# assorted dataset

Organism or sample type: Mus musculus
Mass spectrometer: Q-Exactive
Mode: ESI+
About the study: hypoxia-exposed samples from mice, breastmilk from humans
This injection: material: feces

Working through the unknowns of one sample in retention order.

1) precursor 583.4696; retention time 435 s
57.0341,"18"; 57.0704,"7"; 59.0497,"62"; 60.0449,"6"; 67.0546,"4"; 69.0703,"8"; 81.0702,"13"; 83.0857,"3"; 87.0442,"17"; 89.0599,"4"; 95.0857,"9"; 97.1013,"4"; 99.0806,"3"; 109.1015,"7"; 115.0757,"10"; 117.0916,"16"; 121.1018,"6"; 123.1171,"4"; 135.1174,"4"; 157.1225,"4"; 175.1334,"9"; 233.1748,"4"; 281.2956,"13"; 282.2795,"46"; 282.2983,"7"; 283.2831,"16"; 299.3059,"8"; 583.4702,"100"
Tentative composition C36H64NaO4+. Another ion of the same compound would help confirm this.
Assigned peaks: 583.4702 = C36H64NaO4+ precursor; 233.1748 = C12H25O4+; 175.1334 = C9H19O3+; 157.1225 = C9H17O2+; 135.1174 = C10H15+; 123.1171 = C9H15+; 117.0916 = C6H13O2+; 115.0757 = C6H11O2+; 109.1015 = C8H13+; 99.0806 = C6H11O+; 97.1013 = C7H13+; 95.0857 = C7H11+; 87.0442 = C4H7O2+; 83.0857 = C6H11+; 81.0702 = C6H9+; 69.0703 = C5H9+; 67.0546 = C5H7+; 59.0497 = C3H7O+; 57.0704 = C4H9+; 57.0341 = C3H5O+

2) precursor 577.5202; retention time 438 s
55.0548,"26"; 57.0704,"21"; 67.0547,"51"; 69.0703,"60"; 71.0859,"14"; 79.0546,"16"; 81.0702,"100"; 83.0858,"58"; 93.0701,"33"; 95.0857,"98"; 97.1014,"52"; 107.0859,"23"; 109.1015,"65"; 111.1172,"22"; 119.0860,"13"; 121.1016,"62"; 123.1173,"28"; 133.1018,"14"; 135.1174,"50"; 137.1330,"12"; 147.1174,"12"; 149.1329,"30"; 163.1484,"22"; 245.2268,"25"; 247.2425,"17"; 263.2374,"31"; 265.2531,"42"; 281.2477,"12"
The ion is C37H69O4+. Likely class: Fatty Acyls. This scan alone may not settle the call.
Assigned peaks: 281.2477 = C18H33O2+; 265.2531 = C18H33O+; 263.2374 = C18H31O+; 247.2425 = C18H31+; 245.2268 = C18H29+; 163.1484 = C12H19+; 149.1329 = C11H17+; 147.1174 = C11H15+; 137.1330 = C10H17+; 135.1174 = C10H15+; 123.1173 = C9H15+; 119.0860 = C9H11+; 111.1172 = C8H15+; 109.1015 = C8H13+; 107.0859 = C8H11+; 97.1014 = C7H13+; 95.0857 = C7H11+; 93.0701 = C7H9+; 83.0858 = C6H11+; 81.0702 = C6H9+; 79.0546 = C6H7+; 71.0859 = C5H11+; 69.0703 = C5H9+; 67.0547 = C5H7+; 57.0704 = C4H9+; 55.0548 = C4H7+

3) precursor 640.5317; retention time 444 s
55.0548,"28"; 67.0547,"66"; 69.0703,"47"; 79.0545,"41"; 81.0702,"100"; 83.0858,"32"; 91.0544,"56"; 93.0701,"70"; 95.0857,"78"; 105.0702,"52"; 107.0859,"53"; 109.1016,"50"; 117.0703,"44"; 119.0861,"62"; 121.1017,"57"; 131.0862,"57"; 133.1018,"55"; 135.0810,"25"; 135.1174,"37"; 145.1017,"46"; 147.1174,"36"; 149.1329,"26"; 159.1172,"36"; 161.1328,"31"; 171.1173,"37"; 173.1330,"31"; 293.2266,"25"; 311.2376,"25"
Tentative composition C41H70NO4+.
Assigned peaks: 311.2376 = C22H31O+; 293.2266 = C22H29+; 173.1330 = C13H17+; 171.1173 = C13H15+; 161.1328 = C12H17+; 159.1172 = C12H15+; 149.1329 = C11H17+; 147.1174 = C11H15+; 145.1017 = C11H13+; 135.1174 = C10H15+; 135.0810 = C9H11O+; 131.0862 = C10H11+; 119.0861 = C9H11+; 117.0703 = C9H9+; 109.1016 = C8H13+; 107.0859 = C8H11+; 105.0702 = C8H9+; 95.0857 = C7H11+; 93.0701 = C7H9+; 91.0544 = C7H7+; 83.0858 = C6H11+; 81.0702 = C6H9+; 79.0545 = C6H7+; 69.0703 = C5H9+; 67.0547 = C5H7+; 55.0548 = C4H7+

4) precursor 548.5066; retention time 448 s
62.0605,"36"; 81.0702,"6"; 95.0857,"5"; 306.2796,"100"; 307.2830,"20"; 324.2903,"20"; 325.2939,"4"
Tentative composition C35H66NO3+.
Assigned peaks: 324.2903 = C20H38NO2+; 306.2796 = C20H36NO+; 95.0857 = C7H11+; 81.0702 = C6H9+; 62.0605 = C2H8NO+

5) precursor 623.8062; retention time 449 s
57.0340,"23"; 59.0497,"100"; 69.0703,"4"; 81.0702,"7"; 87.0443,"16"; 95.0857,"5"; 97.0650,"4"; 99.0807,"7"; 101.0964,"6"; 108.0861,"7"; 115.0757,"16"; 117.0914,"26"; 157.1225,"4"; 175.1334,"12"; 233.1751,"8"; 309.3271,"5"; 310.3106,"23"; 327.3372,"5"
Fragments with one fitting formula: 117.0914 C6H13O2+, 115.0757 C6H11O2+, 101.0964 C6H13O+, 99.0807 C6H11O+, 87.0443 C4H7O2+, 81.0702 C6H9+, 59.0497 C3H7O+, 57.0340 C3H5O+. No confident formula. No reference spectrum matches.

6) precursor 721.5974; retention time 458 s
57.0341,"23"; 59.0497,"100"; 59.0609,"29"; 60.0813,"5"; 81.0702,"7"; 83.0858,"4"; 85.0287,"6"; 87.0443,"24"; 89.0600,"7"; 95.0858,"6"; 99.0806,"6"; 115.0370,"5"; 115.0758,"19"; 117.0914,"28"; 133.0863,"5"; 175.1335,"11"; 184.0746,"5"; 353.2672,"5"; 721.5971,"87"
Fragments with one fitting formula: 117.0914 C6H13O2+, 115.0758 C6H11O2+, 99.0806 C6H11O+, 95.0858 C7H11+, 89.0600 C4H9O2+, 87.0443 C4H7O2+, 85.0287 C4H5O2+, 81.0702 C6H9+, 60.0813 C3H10N+, 59.0609 C2H7N2+, 59.0497 C3H7O+, 57.0341 C3H5O+. No confident formula. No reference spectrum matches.

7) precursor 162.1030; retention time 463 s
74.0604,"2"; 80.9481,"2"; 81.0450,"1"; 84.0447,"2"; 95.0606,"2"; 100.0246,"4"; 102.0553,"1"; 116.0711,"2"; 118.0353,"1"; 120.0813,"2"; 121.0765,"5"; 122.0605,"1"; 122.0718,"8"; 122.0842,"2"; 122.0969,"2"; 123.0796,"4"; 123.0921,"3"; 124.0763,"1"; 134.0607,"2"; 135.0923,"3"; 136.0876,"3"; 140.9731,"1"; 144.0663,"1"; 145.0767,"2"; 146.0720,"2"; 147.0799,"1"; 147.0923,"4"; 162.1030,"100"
Tentative composition C9H12N3+.
Assigned peaks: 162.1030 = C9H12N3+ precursor; 147.0799 = C8H9N3+•; 146.0720 = C8H8N3+ loss of CH4; 145.0767 = C9H9N2+ loss of NH3; 136.0876 = C7H10N3+ loss of C2H2; 135.0923 = C8H11N2+ loss of HCN; 123.0921 = C7H11N2+ loss of C2HN; 123.0796 = C6H9N3+•; 122.0969 = C8H12N+ loss of CN2; 122.0842 = C7H10N2+•; 122.0718 = C6H8N3+ loss of C3H4; 121.0765 = C7H9N2+ loss of C2H3N; 120.0813 = C8H10N+ loss of CH2N2; 95.0606 = C5H7N2+ loss of C4H5N; 81.0450 = C4H5N2+ loss of C5H7N

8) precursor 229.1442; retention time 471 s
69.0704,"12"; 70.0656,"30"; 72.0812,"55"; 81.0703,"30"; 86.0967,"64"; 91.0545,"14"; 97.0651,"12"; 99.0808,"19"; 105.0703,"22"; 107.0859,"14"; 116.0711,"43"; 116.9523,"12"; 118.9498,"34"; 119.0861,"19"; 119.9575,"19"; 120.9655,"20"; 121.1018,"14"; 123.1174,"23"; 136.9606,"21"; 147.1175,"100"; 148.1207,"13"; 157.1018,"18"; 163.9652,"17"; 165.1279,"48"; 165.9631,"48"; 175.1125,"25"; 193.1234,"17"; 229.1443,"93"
Precursor loses 2 H2O to 193.1234, 3 H2O to 175.1125, CH2O2 + H2O to 165.1279. Fragments with one fitting formula: 165.1279 C11H17O+, 123.1174 C9H15+, 107.0859 C8H11+, 99.0808 C6H11O+, 97.0651 C6H9O+, 86.0967 C5H12N+, 81.0703 C6H9+, 72.0812 C4H10N+, 70.0656 C4H8N+, 69.0704 C5H9+. No confident formula. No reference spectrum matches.
